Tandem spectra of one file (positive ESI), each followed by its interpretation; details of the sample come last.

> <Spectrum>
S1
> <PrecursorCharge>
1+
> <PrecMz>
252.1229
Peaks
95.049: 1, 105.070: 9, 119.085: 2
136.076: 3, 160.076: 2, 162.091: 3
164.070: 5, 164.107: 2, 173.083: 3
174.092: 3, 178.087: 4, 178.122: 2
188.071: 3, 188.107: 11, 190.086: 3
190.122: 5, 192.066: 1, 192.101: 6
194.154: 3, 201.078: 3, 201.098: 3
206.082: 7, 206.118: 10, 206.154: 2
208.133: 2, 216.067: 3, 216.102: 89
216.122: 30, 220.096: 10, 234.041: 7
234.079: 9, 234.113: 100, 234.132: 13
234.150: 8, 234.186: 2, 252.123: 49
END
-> Low-mass fragments fit 105.070 C8H9+. No formula scored well. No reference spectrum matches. Eluted at 172 s.

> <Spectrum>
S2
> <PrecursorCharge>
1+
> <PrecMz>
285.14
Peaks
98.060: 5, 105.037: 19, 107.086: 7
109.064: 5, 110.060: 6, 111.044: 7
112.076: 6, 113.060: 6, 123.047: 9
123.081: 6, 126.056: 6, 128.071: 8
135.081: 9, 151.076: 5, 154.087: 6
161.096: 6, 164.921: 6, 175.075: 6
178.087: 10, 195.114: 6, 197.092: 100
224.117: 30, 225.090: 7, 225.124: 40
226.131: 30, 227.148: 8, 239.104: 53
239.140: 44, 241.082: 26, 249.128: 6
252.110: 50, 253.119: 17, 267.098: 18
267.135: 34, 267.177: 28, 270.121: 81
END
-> Low-mass fragments fit 154.087 C8H12NO2+, 128.071 C6H10NO2+, 126.056 C6H8NO2+, 107.086 C8H11+. No formula scored well. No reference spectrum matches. Eluted at 42 s.

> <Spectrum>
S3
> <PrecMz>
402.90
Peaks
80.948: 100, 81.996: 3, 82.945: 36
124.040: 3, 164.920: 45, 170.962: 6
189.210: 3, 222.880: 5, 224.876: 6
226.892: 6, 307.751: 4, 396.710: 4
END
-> Reads as inorganic or metal-containing ion. Confidence 0.80. Eluted at 36 s.

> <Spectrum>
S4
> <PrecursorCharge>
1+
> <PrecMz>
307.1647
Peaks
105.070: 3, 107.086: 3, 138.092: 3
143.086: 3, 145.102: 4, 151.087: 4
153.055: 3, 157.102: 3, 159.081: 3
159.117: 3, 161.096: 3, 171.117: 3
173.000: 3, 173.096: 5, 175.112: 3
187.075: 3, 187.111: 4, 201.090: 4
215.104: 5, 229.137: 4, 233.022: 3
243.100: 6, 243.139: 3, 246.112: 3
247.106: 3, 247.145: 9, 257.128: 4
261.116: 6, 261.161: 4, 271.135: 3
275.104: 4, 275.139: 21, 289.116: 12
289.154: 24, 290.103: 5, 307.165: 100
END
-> Low-mass fragments fit 171.117 C13H15+, 153.055 C8H9O3+, 151.087 C8H11N2O+, 143.086 C11H11+, 138.092 C8H12NO+, 107.086 C8H11+, 105.070 C8H9+. No formula scored well. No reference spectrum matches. Eluted at 223 s.

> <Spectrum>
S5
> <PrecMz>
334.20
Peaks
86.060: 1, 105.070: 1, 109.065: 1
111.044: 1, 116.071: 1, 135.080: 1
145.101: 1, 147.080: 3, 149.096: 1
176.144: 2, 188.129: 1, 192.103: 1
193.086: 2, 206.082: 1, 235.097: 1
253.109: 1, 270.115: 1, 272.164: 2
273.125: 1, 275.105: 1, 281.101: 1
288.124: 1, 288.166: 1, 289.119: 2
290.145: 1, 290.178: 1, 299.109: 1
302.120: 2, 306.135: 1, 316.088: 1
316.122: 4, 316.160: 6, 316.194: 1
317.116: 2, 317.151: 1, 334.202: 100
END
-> Low-mass fragments fit 149.096 C10H13O+, 116.071 C5H10NO2+, 109.065 C7H9O+, 105.070 C8H9+, 86.060 C4H8NO+. No formula scored well. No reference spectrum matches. Eluted at 163 s.

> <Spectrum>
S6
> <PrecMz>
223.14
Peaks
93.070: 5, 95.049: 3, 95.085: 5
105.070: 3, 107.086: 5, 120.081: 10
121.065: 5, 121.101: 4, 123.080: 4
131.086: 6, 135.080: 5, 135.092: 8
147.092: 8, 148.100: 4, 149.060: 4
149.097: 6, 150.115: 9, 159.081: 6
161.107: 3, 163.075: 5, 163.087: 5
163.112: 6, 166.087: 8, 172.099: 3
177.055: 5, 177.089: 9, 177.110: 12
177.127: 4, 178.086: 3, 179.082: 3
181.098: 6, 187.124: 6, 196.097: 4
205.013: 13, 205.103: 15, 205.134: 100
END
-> No formula scored well. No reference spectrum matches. Eluted at 150 s.

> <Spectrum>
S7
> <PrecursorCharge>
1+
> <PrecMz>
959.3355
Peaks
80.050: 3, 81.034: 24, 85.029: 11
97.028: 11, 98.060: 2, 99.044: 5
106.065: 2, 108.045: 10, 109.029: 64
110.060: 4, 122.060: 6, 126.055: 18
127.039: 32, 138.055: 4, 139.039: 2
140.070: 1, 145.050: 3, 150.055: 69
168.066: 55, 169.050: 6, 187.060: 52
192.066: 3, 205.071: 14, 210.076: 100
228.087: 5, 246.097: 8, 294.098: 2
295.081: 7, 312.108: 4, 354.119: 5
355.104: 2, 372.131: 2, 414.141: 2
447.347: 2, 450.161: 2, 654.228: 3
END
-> Low-mass fragments fit 127.039 C6H7O3+, 126.055 C6H8NO2+, 109.029 C6H5O2+, 85.029 C4H5O2+, 81.034 C5H5O+. No formula scored well. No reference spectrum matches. Eluted at 215 s.

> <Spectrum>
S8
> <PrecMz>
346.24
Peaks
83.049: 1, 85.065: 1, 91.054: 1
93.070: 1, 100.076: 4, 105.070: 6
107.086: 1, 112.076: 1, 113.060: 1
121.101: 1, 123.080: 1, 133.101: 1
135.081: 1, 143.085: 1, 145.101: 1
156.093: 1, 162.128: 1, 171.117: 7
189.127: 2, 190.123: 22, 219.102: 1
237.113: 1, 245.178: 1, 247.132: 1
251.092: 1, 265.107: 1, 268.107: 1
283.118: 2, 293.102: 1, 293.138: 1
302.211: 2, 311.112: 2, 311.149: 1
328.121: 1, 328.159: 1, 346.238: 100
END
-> Low-mass fragments fit 162.128 C11H16N+, 105.070 C8H9+, 91.054 C7H7+. No formula scored well. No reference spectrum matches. Eluted at 287 s.

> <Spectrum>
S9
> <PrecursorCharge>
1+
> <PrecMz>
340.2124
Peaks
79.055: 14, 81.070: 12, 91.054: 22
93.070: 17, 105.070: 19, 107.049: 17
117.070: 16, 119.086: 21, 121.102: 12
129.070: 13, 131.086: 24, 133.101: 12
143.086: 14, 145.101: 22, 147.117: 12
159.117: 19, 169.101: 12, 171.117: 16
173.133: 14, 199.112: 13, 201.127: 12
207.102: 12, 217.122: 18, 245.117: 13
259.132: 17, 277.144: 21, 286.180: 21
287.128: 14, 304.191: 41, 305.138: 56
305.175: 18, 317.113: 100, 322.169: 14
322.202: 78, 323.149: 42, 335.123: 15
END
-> Low-mass fragments fit 173.133 C13H17+, 147.117 C11H15+, 131.086 C10H11+, 129.070 C10H9+, 121.102 C9H13+, 119.086 C9H11+, 117.070 C9H9+, 107.049 C7H7O+, 105.070 C8H9+, 93.070 C7H9+, 91.054 C7H7+, 81.070 C6H9+, 79.055 C6H7+. Commonly read as 91.054 (benzyl or tropylium), though other structures fit. No formula scored well. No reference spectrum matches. Eluted at 373 s.

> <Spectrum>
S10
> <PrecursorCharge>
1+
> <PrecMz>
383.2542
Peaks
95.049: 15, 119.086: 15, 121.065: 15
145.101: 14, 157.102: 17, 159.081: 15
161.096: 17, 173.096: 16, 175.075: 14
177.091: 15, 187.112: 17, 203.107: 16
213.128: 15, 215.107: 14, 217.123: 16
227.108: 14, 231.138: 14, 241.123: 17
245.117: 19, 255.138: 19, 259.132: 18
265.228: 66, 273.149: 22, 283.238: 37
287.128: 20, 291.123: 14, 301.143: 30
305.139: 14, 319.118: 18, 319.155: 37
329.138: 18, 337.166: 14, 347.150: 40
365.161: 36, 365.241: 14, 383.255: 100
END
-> Low-mass fragments fit 121.065 C8H9O+, 119.086 C9H11+, 95.049 C6H7O+. No formula scored well. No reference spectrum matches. Eluted at 316 s.

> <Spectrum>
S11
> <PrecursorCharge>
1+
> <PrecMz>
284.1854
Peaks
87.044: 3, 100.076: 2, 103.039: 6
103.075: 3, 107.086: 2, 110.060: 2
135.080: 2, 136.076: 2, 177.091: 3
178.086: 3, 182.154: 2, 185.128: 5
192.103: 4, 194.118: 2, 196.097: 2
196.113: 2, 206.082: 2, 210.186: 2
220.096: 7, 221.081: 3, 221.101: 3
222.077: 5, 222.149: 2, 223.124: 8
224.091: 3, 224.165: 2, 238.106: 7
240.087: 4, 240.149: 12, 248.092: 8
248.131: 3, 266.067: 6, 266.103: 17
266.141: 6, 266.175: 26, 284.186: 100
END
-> Low-mass fragments fit 136.076 C8H10NO+, 107.086 C8H11+, 103.039 C4H7O3+, 100.076 C5H10NO+, 87.044 C4H7O2+. No formula scored well. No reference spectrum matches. Eluted at 153 s.

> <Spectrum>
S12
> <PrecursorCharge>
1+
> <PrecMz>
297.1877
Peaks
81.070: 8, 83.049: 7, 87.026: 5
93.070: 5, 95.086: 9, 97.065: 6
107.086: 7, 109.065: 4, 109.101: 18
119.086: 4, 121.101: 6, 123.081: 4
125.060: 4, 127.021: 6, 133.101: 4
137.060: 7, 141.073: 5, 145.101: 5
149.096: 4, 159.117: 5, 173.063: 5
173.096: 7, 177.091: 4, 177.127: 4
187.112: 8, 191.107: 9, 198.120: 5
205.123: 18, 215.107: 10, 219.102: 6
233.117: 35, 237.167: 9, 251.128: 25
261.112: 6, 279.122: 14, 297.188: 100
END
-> Low-mass fragments fit 149.096 C10H13O+, 125.060 C7H9O2+, 121.101 C9H13+, 119.086 C9H11+, 109.101 C8H13+, 109.065 C7H9O+, 107.086 C8H11+, 95.086 C7H11+, 93.070 C7H9+, 83.049 C5H7O+, 81.070 C6H9+. No formula scored well. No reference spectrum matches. Eluted at 316 s.

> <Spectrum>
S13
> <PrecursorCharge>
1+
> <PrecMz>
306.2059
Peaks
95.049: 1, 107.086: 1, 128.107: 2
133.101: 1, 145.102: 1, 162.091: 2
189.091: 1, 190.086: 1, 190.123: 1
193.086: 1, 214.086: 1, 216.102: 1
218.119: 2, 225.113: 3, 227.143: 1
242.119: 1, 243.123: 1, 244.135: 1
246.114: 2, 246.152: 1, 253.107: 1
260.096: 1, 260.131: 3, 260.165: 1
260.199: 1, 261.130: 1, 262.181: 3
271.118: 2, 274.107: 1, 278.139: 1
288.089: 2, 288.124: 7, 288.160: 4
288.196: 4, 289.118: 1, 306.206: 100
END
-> Low-mass fragments fit 128.107 C7H14NO+, 107.086 C8H11+, 95.049 C6H7O+. No formula scored well. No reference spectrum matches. Eluted at 238 s.

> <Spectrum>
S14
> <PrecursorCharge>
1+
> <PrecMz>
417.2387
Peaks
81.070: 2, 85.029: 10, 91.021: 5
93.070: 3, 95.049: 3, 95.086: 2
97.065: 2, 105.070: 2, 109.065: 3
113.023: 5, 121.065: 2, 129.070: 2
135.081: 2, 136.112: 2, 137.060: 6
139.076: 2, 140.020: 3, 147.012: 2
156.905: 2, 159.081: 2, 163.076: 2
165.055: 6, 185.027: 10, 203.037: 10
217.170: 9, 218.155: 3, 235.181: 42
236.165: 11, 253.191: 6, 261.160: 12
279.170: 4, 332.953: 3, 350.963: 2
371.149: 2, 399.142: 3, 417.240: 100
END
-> Low-mass fragments fit 113.023 C5H5O3+, 95.049 C6H7O+, 93.070 C7H9+, 85.029 C4H5O2+. No formula scored well. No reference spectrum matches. Eluted at 266 s.

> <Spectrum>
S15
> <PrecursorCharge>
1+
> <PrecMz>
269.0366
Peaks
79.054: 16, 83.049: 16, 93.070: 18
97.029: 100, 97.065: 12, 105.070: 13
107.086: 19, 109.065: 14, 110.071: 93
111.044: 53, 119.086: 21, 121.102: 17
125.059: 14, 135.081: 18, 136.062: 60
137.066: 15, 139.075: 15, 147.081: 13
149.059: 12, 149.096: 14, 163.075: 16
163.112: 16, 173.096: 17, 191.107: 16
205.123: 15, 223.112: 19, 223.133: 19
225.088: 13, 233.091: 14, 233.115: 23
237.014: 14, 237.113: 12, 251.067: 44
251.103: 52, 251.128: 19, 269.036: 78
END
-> No formula scored well. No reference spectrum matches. Eluted at 52 s.

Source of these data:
Source given for the study: environmental samples
MS platform: Q Exactive
Study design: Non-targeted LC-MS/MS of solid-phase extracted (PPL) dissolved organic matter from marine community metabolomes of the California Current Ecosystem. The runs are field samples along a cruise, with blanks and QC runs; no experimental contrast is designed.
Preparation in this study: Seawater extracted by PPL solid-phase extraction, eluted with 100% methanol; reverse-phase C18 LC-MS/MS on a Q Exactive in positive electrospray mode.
Run details: method: C18 reverse phase, positive ESI, Q Exactive; material: seawater dissolved organic matter; extract: PPL solid-phase extraction, methanol elution; latitude and longitude as deposited: 34.85 N, 121.49 W
Title: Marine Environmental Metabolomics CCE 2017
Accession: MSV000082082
